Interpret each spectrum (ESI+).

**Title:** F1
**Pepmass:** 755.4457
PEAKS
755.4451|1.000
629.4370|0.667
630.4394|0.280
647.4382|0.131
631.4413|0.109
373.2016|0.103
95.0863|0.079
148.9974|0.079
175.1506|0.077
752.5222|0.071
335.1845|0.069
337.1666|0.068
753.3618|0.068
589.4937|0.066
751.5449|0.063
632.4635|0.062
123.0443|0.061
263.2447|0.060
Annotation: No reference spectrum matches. No formula scored well. Fragments with one fitting formula: 123.0443 C7H7O2+. Eluted at 731 s.

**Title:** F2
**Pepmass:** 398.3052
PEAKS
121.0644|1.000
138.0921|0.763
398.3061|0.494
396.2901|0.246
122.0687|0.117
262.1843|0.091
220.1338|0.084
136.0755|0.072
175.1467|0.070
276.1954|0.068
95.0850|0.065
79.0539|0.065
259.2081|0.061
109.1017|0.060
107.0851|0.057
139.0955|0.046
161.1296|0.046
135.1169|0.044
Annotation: Likely formula C26H39NO2 ([M+H]+, ion C26H40NO2+). This scan alone may not settle the call. (p = 0.75). Eluted at 516 s.
Peaks:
  398.3061 C26H40NO2+ (precursor)
  276.1954 C17H26NO2+ loss of C9H14
  220.1338 C13H18NO2+ loss of C13H22
  138.0921 C8H12NO+
  136.0755 C8H10NO+
  135.1169 C10H15+
  121.0644 C8H9O+
  109.1017 C8H13+
  107.0851 C8H11+
  95.0850 C7H11+
  79.0539 C6H7+

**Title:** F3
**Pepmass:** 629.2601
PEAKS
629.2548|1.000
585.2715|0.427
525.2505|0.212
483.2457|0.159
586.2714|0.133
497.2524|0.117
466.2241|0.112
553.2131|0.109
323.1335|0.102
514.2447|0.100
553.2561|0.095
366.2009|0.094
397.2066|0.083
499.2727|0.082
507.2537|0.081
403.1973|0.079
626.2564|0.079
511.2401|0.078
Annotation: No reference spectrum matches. No formula scored well. Losses from the precursor: CO2 to 585.2715. Eluted at 510 s.

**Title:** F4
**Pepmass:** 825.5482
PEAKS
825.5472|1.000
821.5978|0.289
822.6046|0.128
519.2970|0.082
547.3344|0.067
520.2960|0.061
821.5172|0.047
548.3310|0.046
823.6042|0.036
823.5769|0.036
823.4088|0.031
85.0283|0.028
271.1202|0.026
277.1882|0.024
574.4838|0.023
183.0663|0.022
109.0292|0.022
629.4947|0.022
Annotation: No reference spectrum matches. No formula scored well. Fragments with one fitting formula: 85.0283 C4H5O2+. Eluted at 750 s.

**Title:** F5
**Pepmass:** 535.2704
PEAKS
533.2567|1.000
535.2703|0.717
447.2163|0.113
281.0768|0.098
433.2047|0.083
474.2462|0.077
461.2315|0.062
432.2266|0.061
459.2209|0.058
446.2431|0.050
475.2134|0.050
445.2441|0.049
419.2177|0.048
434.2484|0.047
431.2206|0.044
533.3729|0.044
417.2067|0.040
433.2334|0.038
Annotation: Ion formula probably C33H35N4O3+. Eluted at 598 s.

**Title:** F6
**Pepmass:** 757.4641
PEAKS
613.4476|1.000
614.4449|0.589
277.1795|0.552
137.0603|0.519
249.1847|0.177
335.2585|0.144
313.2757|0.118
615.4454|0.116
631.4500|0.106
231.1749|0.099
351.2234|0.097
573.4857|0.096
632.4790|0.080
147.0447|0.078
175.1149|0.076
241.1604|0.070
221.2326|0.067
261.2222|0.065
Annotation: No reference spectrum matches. No formula scored well. Fragments with one fitting formula: 137.0603 C8H9O2+. Eluted at 673 s.

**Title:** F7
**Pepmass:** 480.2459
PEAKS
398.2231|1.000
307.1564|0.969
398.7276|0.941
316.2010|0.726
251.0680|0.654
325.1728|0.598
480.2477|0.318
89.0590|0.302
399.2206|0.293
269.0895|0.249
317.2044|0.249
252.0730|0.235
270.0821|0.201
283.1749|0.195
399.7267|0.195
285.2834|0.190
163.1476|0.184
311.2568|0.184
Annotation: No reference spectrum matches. No formula scored well. Fragments with one fitting formula: 163.1476 C12H19+, 89.0590 C4H9O2+. Eluted at 567 s.

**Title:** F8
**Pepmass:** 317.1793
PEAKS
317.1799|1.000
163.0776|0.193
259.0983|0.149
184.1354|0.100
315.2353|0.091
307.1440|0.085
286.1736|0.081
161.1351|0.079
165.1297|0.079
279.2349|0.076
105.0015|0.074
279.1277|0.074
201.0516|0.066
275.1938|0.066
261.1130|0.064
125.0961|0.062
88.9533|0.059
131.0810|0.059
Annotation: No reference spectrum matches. No formula scored well. Fragments with one fitting formula: 131.0810 C5H11N2O2+, 125.0961 C8H13O+. Eluted at 532 s.

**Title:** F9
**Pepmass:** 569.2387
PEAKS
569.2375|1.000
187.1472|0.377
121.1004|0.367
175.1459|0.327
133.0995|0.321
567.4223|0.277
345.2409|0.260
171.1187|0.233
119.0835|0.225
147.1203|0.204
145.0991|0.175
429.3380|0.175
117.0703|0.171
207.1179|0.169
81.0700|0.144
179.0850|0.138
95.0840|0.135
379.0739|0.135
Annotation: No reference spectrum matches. No formula scored well. Fragments with one fitting formula: 121.1004 C9H13+, 117.0703 C9H9+, 81.0700 C6H9+. Eluted at 584 s.

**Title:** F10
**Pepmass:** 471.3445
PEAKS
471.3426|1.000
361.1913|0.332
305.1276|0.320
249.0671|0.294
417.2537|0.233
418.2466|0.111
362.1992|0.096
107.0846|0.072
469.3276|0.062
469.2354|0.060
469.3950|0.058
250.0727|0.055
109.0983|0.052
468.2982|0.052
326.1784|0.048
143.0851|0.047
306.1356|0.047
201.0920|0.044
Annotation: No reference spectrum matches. No formula scored well. Fragments with one fitting formula: 143.0851 C11H11+. Eluted at 679 s.

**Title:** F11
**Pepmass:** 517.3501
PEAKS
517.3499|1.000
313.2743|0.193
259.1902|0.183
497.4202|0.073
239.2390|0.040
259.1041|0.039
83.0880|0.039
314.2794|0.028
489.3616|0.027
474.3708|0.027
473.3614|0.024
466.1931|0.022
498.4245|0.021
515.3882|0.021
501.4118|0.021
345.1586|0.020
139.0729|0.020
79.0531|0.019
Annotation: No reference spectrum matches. No formula scored well. Losses from the precursor: CO2 to 473.3614. Eluted at 675 s.

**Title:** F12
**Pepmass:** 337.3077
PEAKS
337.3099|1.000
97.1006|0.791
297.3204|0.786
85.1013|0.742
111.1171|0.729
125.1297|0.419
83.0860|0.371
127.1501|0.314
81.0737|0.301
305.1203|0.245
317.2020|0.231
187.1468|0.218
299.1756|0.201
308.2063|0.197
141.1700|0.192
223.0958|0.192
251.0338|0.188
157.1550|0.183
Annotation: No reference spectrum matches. No formula scored well. Fragments with one fitting formula: 111.1171 C8H15+, 97.1006 C7H13+, 85.1013 C6H13+, 83.0860 C6H11+. Eluted at 601 s.

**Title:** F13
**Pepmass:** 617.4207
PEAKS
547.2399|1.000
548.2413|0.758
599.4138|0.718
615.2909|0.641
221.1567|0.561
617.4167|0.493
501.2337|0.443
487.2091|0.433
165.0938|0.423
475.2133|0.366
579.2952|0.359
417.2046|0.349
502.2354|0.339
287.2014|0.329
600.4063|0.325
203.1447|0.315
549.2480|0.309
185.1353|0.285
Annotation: Ion formula probably C40H57O5+. Much of the strong signal is not assigned to this ion. Eluted at 579 s.

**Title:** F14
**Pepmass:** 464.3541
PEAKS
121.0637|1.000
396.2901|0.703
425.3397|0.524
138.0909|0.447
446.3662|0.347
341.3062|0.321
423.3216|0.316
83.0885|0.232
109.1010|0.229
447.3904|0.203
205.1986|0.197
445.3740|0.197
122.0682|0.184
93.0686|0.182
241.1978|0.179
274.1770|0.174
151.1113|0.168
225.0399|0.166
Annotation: Ion formula probably C31H46NO2+. This scan alone may not settle the call. Eluted at 628 s.

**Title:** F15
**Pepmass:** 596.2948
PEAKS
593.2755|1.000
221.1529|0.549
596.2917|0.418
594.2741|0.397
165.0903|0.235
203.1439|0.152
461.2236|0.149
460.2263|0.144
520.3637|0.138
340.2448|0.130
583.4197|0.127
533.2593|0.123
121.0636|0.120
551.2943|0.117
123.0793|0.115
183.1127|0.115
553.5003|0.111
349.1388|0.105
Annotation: Ion formula probably C35H39N4O5+. What was isolated is the M+1 isotope of that ion. Eluted at 631 s.

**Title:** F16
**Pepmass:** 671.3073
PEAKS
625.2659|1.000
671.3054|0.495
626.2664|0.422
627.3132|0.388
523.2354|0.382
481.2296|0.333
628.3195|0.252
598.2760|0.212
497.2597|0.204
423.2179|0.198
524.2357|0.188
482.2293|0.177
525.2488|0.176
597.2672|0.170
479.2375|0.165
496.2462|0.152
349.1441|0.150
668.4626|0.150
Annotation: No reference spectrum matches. No formula scored well. Losses from the precursor: C2H6O to 625.2659, C6H10O4 to 525.2488. Eluted at 603 s.

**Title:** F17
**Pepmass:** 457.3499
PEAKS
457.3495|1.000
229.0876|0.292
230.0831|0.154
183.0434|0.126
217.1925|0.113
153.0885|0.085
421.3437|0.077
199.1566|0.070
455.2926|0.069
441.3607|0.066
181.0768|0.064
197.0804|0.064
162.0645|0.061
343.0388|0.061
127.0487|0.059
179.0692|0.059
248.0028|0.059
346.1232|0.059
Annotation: Ion formula C24H50NaO6+; adduct and structure open. This ion alone may not settle the call. Eluted at 570 s.

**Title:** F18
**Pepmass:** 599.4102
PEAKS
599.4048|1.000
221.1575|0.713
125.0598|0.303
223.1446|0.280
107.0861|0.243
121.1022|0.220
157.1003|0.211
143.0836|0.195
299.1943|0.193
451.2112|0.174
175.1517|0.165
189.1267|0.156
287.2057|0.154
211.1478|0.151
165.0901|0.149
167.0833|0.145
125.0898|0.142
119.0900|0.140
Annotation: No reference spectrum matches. No formula scored well. Fragments with one fitting formula: 125.0598 C7H9O2+, 107.0861 C8H11+. Eluted at 582 s.

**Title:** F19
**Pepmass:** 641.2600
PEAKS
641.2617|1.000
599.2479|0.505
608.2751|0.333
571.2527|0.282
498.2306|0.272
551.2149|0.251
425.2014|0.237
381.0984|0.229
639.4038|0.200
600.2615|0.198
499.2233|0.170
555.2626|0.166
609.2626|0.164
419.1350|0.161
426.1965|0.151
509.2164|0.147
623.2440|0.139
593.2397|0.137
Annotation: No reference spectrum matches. No formula scored well. Losses from the precursor: C2H2O to 599.2479, C5H8O4 to 509.2164. Eluted at 511 s.

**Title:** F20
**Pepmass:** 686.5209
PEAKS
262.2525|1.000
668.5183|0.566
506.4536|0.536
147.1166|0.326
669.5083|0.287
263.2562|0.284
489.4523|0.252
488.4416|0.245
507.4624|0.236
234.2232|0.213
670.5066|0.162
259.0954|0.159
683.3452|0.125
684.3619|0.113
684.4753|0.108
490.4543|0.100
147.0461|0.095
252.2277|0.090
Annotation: Likely the lipid HexCer 32:2;O3 (C38H71NO9, [M+H]+). Eluted at 639 s.

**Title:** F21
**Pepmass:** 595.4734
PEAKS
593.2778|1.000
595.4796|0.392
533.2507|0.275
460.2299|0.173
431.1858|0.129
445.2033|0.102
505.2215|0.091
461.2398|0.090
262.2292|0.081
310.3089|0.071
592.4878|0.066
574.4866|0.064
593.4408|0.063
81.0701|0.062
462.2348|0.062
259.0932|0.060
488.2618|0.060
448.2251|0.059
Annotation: Ion formula probably C39H63O4+. This scan alone may not settle the call. Much of the strong signal is not assigned to this ion. Eluted at 714 s.

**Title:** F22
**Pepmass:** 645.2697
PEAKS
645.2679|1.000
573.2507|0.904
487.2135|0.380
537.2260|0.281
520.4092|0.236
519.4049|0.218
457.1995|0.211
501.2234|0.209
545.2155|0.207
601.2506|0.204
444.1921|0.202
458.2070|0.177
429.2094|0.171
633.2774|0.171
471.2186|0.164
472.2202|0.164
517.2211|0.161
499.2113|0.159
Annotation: Ion formula probably C36H38N4NaO6+. This ion alone may not settle the call. (p = 0.74). Eluted at 594 s.
Peaks:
  645.2679 C36H38N4NaO6+ (precursor)
  573.2507 C35H33N4O4+ loss of CH5NaO2
  545.2155 C31H30N4NaO4+ loss of C5H8O2
  501.2234 C29H34NaO6+ loss of C7H4N4
  472.2202 C26H31N3NaO4+ loss of C10H7NO2
  471.2186 C31H27N4O+ loss of C5H11NaO5
  429.2094 C20H30N4NaO5+

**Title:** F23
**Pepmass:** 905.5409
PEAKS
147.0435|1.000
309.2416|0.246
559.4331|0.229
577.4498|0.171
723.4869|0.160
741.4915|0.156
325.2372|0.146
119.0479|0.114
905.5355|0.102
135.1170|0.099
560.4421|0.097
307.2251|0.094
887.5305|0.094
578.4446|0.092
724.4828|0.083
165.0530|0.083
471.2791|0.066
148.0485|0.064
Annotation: Ion formula probably C53H77O12+. (p = 0.51). Eluted at 546 s.
Peaks:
  905.5355 C53H77O12+ (precursor)
  887.5305 C53H75O11+ loss of H2O
  741.4915 C44H69O9+ loss of C9H8O3
  559.4331 C35H59O5+
  471.2791 C21H43O11+
  325.2372 C19H33O4+
  309.2416 C19H33O3+
  147.0435 C9H7O2+
  135.1170 C10H15+

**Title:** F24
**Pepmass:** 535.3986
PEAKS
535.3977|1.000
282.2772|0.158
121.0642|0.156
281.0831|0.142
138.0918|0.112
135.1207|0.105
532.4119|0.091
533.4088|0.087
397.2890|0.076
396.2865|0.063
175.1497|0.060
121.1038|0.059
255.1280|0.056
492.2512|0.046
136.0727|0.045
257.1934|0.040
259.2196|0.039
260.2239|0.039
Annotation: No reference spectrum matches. No formula scored well. Fragments with one fitting formula: 138.0918 C8H12NO+. Eluted at 699 s.

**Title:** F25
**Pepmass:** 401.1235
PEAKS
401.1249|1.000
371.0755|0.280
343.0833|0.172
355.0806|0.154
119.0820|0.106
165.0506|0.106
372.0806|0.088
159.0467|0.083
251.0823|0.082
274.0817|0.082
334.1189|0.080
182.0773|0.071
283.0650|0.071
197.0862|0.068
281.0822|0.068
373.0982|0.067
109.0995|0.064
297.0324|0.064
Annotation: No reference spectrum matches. No formula scored well. Losses from the precursor: C2H6O to 355.0806. Eluted at 569 s.

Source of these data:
Source: Citrus sinensis
Mass spectrometer: maXis 4G
Preparation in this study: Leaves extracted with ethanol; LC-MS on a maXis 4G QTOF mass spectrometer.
Run details: extract: ethanol; method: maXis 4G LC-MS; material: leaf
Data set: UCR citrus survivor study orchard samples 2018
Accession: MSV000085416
